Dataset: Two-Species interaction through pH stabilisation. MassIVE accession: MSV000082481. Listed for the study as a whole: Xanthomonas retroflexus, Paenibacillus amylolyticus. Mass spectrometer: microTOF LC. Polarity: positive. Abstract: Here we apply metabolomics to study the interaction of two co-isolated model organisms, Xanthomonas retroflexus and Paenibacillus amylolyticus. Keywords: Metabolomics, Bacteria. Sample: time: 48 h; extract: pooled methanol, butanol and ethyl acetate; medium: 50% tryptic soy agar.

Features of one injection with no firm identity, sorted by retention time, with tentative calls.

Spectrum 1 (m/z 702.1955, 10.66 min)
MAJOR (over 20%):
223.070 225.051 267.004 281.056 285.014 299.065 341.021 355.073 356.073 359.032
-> Reads as siloxane background ion.

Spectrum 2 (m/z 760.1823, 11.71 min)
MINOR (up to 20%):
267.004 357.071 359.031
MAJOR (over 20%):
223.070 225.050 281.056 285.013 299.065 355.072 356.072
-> Reads as siloxane background ion. This scan alone may not settle the call.

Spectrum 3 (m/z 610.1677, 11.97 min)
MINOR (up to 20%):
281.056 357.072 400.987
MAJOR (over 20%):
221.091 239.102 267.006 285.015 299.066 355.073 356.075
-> Reads as siloxane background ion. This scan alone may not settle the call.
